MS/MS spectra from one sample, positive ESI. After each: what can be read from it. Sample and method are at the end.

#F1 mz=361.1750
361.175 100 C17H26N2NaO5+ precursor
81.070 77 C6H9+
123.117 70 C9H15+
204.063 60 C9H11NNaO3+
109.101 60 C8H13+
93.070 59 C7H9+
107.086 56 C8H11+
95.086 52 C7H11+
121.101 37 C9H13+
289.253 35
86.097 34 C5H12N+
119.086 33 C9H11+
84.081 33 C5H10N+
137.097 31 C9H13O+
ID: Best ion formula, uncertain: C17H26N2NaO5+. This ion alone may not settle the call. Retention 3.3 min.

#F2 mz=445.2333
250.144 100 C14H20NO3+
267.170 73 C14H23N2O3+
72.081 59 C4H10N+
137.060 45 C8H9O2+
445.233 25 C24H33N2O6+ precursor
179.071 15 C10H11O3+
86.096 11 C5H12N+
251.147 7
249.160 6 C14H21N2O2+
268.173 5
70.066 4
84.081 3
120.081 3
173.129 3
ID: Tentatively JBIR-94, COc1cc(CCC(=O)NCCCCNC(=O)CCc2ccc(O)c(OC)c2)ccc1O (C24H32N2O6, [M+H]+). Retention 3.3 min.
Candidates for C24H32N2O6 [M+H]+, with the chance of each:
  JBIR-94, COc1cc(CCC(=O)NCCCCNC(=O)CCc2ccc(O)c(OC)c2)ccc1O 0.70
  other 0.30

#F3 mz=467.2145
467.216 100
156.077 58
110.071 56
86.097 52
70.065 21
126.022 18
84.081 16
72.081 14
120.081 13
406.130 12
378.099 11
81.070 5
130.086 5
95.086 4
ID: Composition C24H32N2NaO6+; not identified further. This ion alone may not settle the call. Retention 3.4 min.
